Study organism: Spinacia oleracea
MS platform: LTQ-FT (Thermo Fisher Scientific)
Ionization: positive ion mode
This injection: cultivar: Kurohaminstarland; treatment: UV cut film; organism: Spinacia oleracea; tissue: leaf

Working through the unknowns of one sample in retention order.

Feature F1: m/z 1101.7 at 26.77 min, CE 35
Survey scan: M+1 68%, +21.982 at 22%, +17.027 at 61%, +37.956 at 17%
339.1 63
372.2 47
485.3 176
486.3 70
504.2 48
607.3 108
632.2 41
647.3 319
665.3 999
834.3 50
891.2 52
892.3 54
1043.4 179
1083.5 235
Tentatively Aureobasidin A, CCC(C)C1NC(=O)C2CCCN2C(=O)C(Cc2ccccc2)N(C)C(=O)C(Cc2ccccc2)NC(=O)C(C(C)C)N(C)C(=O)C(C(C)CC)OC(=O)C(C(C)(C)O)N(C)C(=O)C(CC(C)C)NC(=O)C(C(C)C)N(C)C1=O or a related isomer (C60H92N8O11, [M+H]+). Likely class: Peptidomimetics. A better scan would help confirm this. (p = 0.52).
Structure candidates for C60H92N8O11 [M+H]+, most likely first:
- Aureobasidin A, CCC(C)C1NC(=O)C2CCCN2C(=O)C(Cc2ccccc2)N(C)C(=O)C(Cc2ccccc2)NC(=O)C(C(C)C)N(C)C(=O)C(C(C)CC)OC(=O)C(C(C)(C)O)N(C)C(=O)C(CC(C)C)NC(=O)C(C(C)C)N(C)C1=O (52%)
- CCC(C)C1OC(=O)C(C(C)(C)O)N(C)C(=O)C(CC(C)C)NC(=O)C(C(C)C)N(C)C(=O)C(CC(C)C)NC(=O)C2CCCN2C(=O)C(Cc2ccccc2)N(C)C(=O)C(Cc2ccccc2)NC(=O)C(C(C)C)N(C)C1=O (10%)
- CCC(C)C1NC(=O)C2CCCN2C(=O)C(Cc2ccccc2)N(C)C(=O)C(Cc2ccccc2)NC(=O)C(C(C)C)N(C)C(=O)C(C(C)CC)OC(=O)C(C(O)CC)N(C)C(=O)C(CC(C)C)NC(=O)C(C(C)C)N(C)C1=O (4%)
- CCC(C)C1N=C(O)C2CCCN2C(=O)C(C(O)c2ccccc2)N(C)C(=O)C(Cc2ccccc2)N=C(O)C(C(C)C)N(C)C(=O)C(C(C)CC)OC(=O)C(C(C)C)N(C)C(=O)C(CC(C)C)N=C(O)C(C(C)C)N(C)C1=O (4%)
- CCC(C)C1NC(=O)C2CCCN2C(=O)C(Cc2ccccc2)N(C)C(=O)C(Cc2ccccc2)NC(=O)C(C(C)C)N(C)C(=O)C(C(C)CC)OC(=O)C(C(C)CO)N(C)C(=O)C(CC(C)C)NC(=O)C(C(C)C)N(C)C1=O (3%)
- other (27%)

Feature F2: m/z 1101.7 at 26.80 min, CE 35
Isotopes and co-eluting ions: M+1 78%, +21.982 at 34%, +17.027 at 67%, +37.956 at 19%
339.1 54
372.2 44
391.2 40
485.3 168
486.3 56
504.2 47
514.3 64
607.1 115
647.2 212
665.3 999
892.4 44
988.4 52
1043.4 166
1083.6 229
Tentatively Aureobasidin A, CCC(C)C1NC(=O)C2CCCN2C(=O)C(Cc2ccccc2)N(C)C(=O)C(Cc2ccccc2)NC(=O)C(C(C)C)N(C)C(=O)C(C(C)CC)OC(=O)C(C(C)(C)O)N(C)C(=O)C(CC(C)C)NC(=O)C(C(C)C)N(C)C1=O or a related isomer (C60H92N8O11, [M+H]+). Likely class: Peptidomimetics. A better scan would help confirm this. (p = 0.52).
Structure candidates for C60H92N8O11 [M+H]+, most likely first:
- Aureobasidin A, CCC(C)C1NC(=O)C2CCCN2C(=O)C(Cc2ccccc2)N(C)C(=O)C(Cc2ccccc2)NC(=O)C(C(C)C)N(C)C(=O)C(C(C)CC)OC(=O)C(C(C)(C)O)N(C)C(=O)C(CC(C)C)NC(=O)C(C(C)C)N(C)C1=O (52%)
- CCC(C)C1OC(=O)C(C(C)(C)O)N(C)C(=O)C(CC(C)C)NC(=O)C(C(C)C)N(C)C(=O)C(CC(C)C)NC(=O)C2CCCN2C(=O)C(Cc2ccccc2)N(C)C(=O)C(Cc2ccccc2)NC(=O)C(C(C)C)N(C)C1=O (10%)
- CCC(C)C1NC(=O)C2CCCN2C(=O)C(Cc2ccccc2)N(C)C(=O)C(Cc2ccccc2)NC(=O)C(C(C)C)N(C)C(=O)C(C(C)CC)OC(=O)C(C(O)CC)N(C)C(=O)C(CC(C)C)NC(=O)C(C(C)C)N(C)C1=O (4%)
- CCC(C)C1N=C(O)C2CCCN2C(=O)C(C(O)c2ccccc2)N(C)C(=O)C(Cc2ccccc2)N=C(O)C(C(C)C)N(C)C(=O)C(C(C)CC)OC(=O)C(C(C)C)N(C)C(=O)C(CC(C)C)N=C(O)C(C(C)C)N(C)C1=O (4%)
- CCC(C)C1NC(=O)C2CCCN2C(=O)C(Cc2ccccc2)N(C)C(=O)C(Cc2ccccc2)NC(=O)C(C(C)C)N(C)C(=O)C(C(C)CC)OC(=O)C(C(C)CO)N(C)C(=O)C(CC(C)C)NC(=O)C(C(C)C)N(C)C1=O (3%)
- other (27%)

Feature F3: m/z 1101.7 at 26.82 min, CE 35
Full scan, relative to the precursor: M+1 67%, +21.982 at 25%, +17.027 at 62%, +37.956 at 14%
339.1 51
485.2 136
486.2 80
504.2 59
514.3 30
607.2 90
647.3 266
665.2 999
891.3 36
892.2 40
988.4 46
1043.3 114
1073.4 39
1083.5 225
Tentatively Aureobasidin A, CCC(C)C1NC(=O)C2CCCN2C(=O)C(Cc2ccccc2)N(C)C(=O)C(Cc2ccccc2)NC(=O)C(C(C)C)N(C)C(=O)C(C(C)CC)OC(=O)C(C(C)(C)O)N(C)C(=O)C(CC(C)C)NC(=O)C(C(C)C)N(C)C1=O or a related isomer (C60H92N8O11, [M+H]+). Likely class: Peptidomimetics. A better scan would help confirm this. (p = 0.52).
Structure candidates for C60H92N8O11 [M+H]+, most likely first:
- Aureobasidin A, CCC(C)C1NC(=O)C2CCCN2C(=O)C(Cc2ccccc2)N(C)C(=O)C(Cc2ccccc2)NC(=O)C(C(C)C)N(C)C(=O)C(C(C)CC)OC(=O)C(C(C)(C)O)N(C)C(=O)C(CC(C)C)NC(=O)C(C(C)C)N(C)C1=O (52%)
- CCC(C)C1OC(=O)C(C(C)(C)O)N(C)C(=O)C(CC(C)C)NC(=O)C(C(C)C)N(C)C(=O)C(CC(C)C)NC(=O)C2CCCN2C(=O)C(Cc2ccccc2)N(C)C(=O)C(Cc2ccccc2)NC(=O)C(C(C)C)N(C)C1=O (10%)
- CCC(C)C1NC(=O)C2CCCN2C(=O)C(Cc2ccccc2)N(C)C(=O)C(Cc2ccccc2)NC(=O)C(C(C)C)N(C)C(=O)C(C(C)CC)OC(=O)C(C(O)CC)N(C)C(=O)C(CC(C)C)NC(=O)C(C(C)C)N(C)C1=O (4%)
- CCC(C)C1N=C(O)C2CCCN2C(=O)C(C(O)c2ccccc2)N(C)C(=O)C(Cc2ccccc2)N=C(O)C(C(C)C)N(C)C(=O)C(C(C)CC)OC(=O)C(C(C)C)N(C)C(=O)C(CC(C)C)N=C(O)C(C(C)C)N(C)C1=O (4%)
- CCC(C)C1NC(=O)C2CCCN2C(=O)C(Cc2ccccc2)N(C)C(=O)C(Cc2ccccc2)NC(=O)C(C(C)C)N(C)C(=O)C(C(C)CC)OC(=O)C(C(C)CO)N(C)C(=O)C(CC(C)C)NC(=O)C(C(C)C)N(C)C1=O (3%)
- other (27%)

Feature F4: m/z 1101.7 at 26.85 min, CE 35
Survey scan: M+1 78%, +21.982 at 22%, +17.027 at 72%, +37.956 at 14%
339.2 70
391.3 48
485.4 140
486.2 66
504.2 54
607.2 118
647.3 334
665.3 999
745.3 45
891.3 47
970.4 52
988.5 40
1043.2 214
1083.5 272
Tentatively Aureobasidin A, CCC(C)C1NC(=O)C2CCCN2C(=O)C(Cc2ccccc2)N(C)C(=O)C(Cc2ccccc2)NC(=O)C(C(C)C)N(C)C(=O)C(C(C)CC)OC(=O)C(C(C)(C)O)N(C)C(=O)C(CC(C)C)NC(=O)C(C(C)C)N(C)C1=O or a related isomer (C60H92N8O11, [M+H]+). Likely class: Peptidomimetics. A better scan would help confirm this. (p = 0.52).
Structure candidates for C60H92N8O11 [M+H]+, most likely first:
- Aureobasidin A, CCC(C)C1NC(=O)C2CCCN2C(=O)C(Cc2ccccc2)N(C)C(=O)C(Cc2ccccc2)NC(=O)C(C(C)C)N(C)C(=O)C(C(C)CC)OC(=O)C(C(C)(C)O)N(C)C(=O)C(CC(C)C)NC(=O)C(C(C)C)N(C)C1=O (52%)
- CCC(C)C1OC(=O)C(C(C)(C)O)N(C)C(=O)C(CC(C)C)NC(=O)C(C(C)C)N(C)C(=O)C(CC(C)C)NC(=O)C2CCCN2C(=O)C(Cc2ccccc2)N(C)C(=O)C(Cc2ccccc2)NC(=O)C(C(C)C)N(C)C1=O (10%)
- CCC(C)C1NC(=O)C2CCCN2C(=O)C(Cc2ccccc2)N(C)C(=O)C(Cc2ccccc2)NC(=O)C(C(C)C)N(C)C(=O)C(C(C)CC)OC(=O)C(C(O)CC)N(C)C(=O)C(CC(C)C)NC(=O)C(C(C)C)N(C)C1=O (4%)
- CCC(C)C1N=C(O)C2CCCN2C(=O)C(C(O)c2ccccc2)N(C)C(=O)C(Cc2ccccc2)N=C(O)C(C(C)C)N(C)C(=O)C(C(C)CC)OC(=O)C(C(C)C)N(C)C(=O)C(CC(C)C)N=C(O)C(C(C)C)N(C)C1=O (4%)
- CCC(C)C1NC(=O)C2CCCN2C(=O)C(Cc2ccccc2)N(C)C(=O)C(Cc2ccccc2)NC(=O)C(C(C)C)N(C)C(=O)C(C(C)CC)OC(=O)C(C(C)CO)N(C)C(=O)C(CC(C)C)NC(=O)C(C(C)C)N(C)C1=O (3%)
- other (27%)

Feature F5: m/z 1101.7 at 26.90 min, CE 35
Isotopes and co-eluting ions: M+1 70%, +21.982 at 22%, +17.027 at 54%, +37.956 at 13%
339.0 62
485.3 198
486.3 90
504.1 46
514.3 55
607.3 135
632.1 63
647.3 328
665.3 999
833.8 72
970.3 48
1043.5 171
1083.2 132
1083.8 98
Tentatively Aureobasidin A, CCC(C)C1NC(=O)C2CCCN2C(=O)C(Cc2ccccc2)N(C)C(=O)C(Cc2ccccc2)NC(=O)C(C(C)C)N(C)C(=O)C(C(C)CC)OC(=O)C(C(C)(C)O)N(C)C(=O)C(CC(C)C)NC(=O)C(C(C)C)N(C)C1=O or a related isomer (C60H92N8O11, [M+H]+). Likely class: Peptidomimetics. A better scan would help confirm this. (p = 0.52).
Structure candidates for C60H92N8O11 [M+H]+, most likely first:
- Aureobasidin A, CCC(C)C1NC(=O)C2CCCN2C(=O)C(Cc2ccccc2)N(C)C(=O)C(Cc2ccccc2)NC(=O)C(C(C)C)N(C)C(=O)C(C(C)CC)OC(=O)C(C(C)(C)O)N(C)C(=O)C(CC(C)C)NC(=O)C(C(C)C)N(C)C1=O (52%)
- CCC(C)C1OC(=O)C(C(C)(C)O)N(C)C(=O)C(CC(C)C)NC(=O)C(C(C)C)N(C)C(=O)C(CC(C)C)NC(=O)C2CCCN2C(=O)C(Cc2ccccc2)N(C)C(=O)C(Cc2ccccc2)NC(=O)C(C(C)C)N(C)C1=O (10%)
- CCC(C)C1NC(=O)C2CCCN2C(=O)C(Cc2ccccc2)N(C)C(=O)C(Cc2ccccc2)NC(=O)C(C(C)C)N(C)C(=O)C(C(C)CC)OC(=O)C(C(O)CC)N(C)C(=O)C(CC(C)C)NC(=O)C(C(C)C)N(C)C1=O (4%)
- CCC(C)C1N=C(O)C2CCCN2C(=O)C(C(O)c2ccccc2)N(C)C(=O)C(Cc2ccccc2)N=C(O)C(C(C)C)N(C)C(=O)C(C(C)CC)OC(=O)C(C(C)C)N(C)C(=O)C(CC(C)C)N=C(O)C(C(C)C)N(C)C1=O (4%)
- CCC(C)C1NC(=O)C2CCCN2C(=O)C(Cc2ccccc2)N(C)C(=O)C(Cc2ccccc2)NC(=O)C(C(C)C)N(C)C(=O)C(C(C)CC)OC(=O)C(C(C)CO)N(C)C(=O)C(CC(C)C)NC(=O)C(C(C)C)N(C)C1=O (3%)
- other (27%)

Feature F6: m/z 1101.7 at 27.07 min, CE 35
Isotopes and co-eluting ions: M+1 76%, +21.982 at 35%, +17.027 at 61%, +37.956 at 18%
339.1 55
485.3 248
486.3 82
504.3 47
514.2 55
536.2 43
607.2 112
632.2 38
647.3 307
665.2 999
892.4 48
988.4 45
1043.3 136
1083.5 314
Tentatively Aureobasidin A, CCC(C)C1NC(=O)C2CCCN2C(=O)C(Cc2ccccc2)N(C)C(=O)C(Cc2ccccc2)NC(=O)C(C(C)C)N(C)C(=O)C(C(C)CC)OC(=O)C(C(C)(C)O)N(C)C(=O)C(CC(C)C)NC(=O)C(C(C)C)N(C)C1=O or a related isomer (C60H92N8O11, [M+H]+). Likely class: Peptidomimetics. A better scan would help confirm this. (p = 0.52).
Structure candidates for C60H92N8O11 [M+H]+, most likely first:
- Aureobasidin A, CCC(C)C1NC(=O)C2CCCN2C(=O)C(Cc2ccccc2)N(C)C(=O)C(Cc2ccccc2)NC(=O)C(C(C)C)N(C)C(=O)C(C(C)CC)OC(=O)C(C(C)(C)O)N(C)C(=O)C(CC(C)C)NC(=O)C(C(C)C)N(C)C1=O (52%)
- CCC(C)C1OC(=O)C(C(C)(C)O)N(C)C(=O)C(CC(C)C)NC(=O)C(C(C)C)N(C)C(=O)C(CC(C)C)NC(=O)C2CCCN2C(=O)C(Cc2ccccc2)N(C)C(=O)C(Cc2ccccc2)NC(=O)C(C(C)C)N(C)C1=O (10%)
- CCC(C)C1NC(=O)C2CCCN2C(=O)C(Cc2ccccc2)N(C)C(=O)C(Cc2ccccc2)NC(=O)C(C(C)C)N(C)C(=O)C(C(C)CC)OC(=O)C(C(O)CC)N(C)C(=O)C(CC(C)C)NC(=O)C(C(C)C)N(C)C1=O (4%)
- CCC(C)C1N=C(O)C2CCCN2C(=O)C(C(O)c2ccccc2)N(C)C(=O)C(Cc2ccccc2)N=C(O)C(C(C)C)N(C)C(=O)C(C(C)CC)OC(=O)C(C(C)C)N(C)C(=O)C(CC(C)C)N=C(O)C(C(C)C)N(C)C1=O (4%)
- CCC(C)C1NC(=O)C2CCCN2C(=O)C(Cc2ccccc2)N(C)C(=O)C(Cc2ccccc2)NC(=O)C(C(C)C)N(C)C(=O)C(C(C)CC)OC(=O)C(C(C)CO)N(C)C(=O)C(CC(C)C)NC(=O)C(C(C)C)N(C)C1=O (3%)
- other (27%)

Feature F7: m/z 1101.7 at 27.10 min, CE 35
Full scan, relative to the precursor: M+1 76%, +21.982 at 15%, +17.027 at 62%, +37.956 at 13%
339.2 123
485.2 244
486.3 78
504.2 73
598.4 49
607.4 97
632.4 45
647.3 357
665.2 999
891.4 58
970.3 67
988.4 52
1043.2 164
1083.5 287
Tentative composition C60H93N8O11+. A better scan would help confirm this.

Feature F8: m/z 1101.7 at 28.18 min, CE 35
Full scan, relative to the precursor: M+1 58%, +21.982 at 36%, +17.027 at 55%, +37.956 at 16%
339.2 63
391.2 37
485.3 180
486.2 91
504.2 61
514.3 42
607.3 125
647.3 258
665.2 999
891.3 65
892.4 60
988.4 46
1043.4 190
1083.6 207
Tentative composition C60H93N8O11+. A better scan would help confirm this.
